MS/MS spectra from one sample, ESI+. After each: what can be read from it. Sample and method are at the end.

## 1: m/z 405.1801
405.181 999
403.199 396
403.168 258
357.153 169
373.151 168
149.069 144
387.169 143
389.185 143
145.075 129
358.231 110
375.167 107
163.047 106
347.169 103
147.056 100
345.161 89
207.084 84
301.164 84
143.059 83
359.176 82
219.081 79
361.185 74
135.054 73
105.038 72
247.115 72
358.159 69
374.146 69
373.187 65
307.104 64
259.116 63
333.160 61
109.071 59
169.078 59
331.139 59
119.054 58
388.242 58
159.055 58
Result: Tentative composition C24H25N2O4+. This scan alone may not settle the call. Observed at 1.1 min.

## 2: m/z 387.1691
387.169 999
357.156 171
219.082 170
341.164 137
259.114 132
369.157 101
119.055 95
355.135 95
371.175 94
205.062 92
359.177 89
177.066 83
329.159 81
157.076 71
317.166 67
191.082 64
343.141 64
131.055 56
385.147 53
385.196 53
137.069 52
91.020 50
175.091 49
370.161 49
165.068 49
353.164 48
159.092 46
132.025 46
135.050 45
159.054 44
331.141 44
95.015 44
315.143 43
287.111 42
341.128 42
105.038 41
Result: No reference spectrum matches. Formula: undetermined. Precursor loses H2O to 369.157, CH2O2 to 341.164. By mass alone: 157.076 C10H9N2+. Observed at 1.2 min.

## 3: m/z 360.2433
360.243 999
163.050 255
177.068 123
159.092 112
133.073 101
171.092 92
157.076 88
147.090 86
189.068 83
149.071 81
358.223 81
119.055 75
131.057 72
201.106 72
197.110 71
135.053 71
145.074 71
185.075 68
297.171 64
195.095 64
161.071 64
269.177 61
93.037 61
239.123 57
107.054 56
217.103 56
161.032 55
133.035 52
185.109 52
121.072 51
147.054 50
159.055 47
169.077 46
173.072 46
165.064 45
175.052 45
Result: Likely metal adduct ion. Confidence 0.52. Observed at 1.2 min.

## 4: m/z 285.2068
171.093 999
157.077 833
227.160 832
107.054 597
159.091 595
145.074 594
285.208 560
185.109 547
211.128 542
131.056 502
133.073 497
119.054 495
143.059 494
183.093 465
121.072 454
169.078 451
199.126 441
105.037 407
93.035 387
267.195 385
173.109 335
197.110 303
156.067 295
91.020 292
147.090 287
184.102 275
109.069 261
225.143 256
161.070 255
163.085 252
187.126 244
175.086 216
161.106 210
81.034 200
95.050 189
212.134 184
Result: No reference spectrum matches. Formula: undetermined. Precursor loses H2O to 267.195. By mass alone: 157.077 C10H9N2+, 81.034 C5H5O+. Observed at 1.3 min.

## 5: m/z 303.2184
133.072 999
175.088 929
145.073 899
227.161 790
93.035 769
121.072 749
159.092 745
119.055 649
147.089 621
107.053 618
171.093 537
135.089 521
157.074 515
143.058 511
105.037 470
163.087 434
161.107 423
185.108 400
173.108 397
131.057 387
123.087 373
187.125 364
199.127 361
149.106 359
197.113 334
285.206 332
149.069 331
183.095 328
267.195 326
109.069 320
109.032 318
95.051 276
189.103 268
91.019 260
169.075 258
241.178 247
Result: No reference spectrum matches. Formula: undetermined. By mass alone: 173.108 C11H13N2+, 161.107 C10H13N2+. Observed at 1.4 min.

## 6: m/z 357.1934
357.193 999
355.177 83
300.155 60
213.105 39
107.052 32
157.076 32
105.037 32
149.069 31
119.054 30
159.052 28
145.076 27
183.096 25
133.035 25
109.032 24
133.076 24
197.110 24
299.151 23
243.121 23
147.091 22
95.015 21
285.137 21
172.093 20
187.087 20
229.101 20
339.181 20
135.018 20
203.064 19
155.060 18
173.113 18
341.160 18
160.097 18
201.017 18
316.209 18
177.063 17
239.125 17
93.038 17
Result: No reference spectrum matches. Formula: undetermined. Precursor loses H2O to 339.181. By mass alone: 160.097 C7H14NO3+, 157.076 C10H9N2+. Observed at 1.5 min.

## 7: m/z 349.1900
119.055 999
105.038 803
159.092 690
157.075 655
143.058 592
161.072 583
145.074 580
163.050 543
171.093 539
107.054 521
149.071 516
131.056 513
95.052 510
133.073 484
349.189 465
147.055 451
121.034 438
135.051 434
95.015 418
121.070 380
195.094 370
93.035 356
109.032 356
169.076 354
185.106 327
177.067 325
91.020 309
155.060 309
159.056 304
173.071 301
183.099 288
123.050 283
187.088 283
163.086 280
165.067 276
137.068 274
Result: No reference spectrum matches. Formula: undetermined. By mass alone: 157.075 C10H9N2+. Observed at 1.5 min.

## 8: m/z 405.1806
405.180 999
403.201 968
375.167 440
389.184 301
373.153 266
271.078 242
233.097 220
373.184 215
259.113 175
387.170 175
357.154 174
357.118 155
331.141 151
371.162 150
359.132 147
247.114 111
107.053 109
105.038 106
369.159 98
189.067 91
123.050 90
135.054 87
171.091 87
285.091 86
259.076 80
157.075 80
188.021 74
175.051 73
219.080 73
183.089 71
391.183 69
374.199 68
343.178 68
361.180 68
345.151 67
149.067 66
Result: Tentative composition C24H25N2O4+. This scan alone may not settle the call. Observed at 1.5 min.

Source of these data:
Species: Sarcophyton glaucum
Mass spectrometer: maXis
Study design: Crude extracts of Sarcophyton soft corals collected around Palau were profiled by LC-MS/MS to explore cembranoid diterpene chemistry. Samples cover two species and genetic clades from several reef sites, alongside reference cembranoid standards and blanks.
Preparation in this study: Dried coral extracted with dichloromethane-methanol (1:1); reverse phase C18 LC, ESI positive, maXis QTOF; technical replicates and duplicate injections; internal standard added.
Strain: S. glaucum clade D
Latitude and longitude as deposited: 7.70 N, 134.56 E
Material: soft coral crude extract
Extract: dichloromethane-methanol (1:1)
Method: C18 reverse phase, ESI positive, maXis
Study: Sarcophyton coral samples from Palau
Tags: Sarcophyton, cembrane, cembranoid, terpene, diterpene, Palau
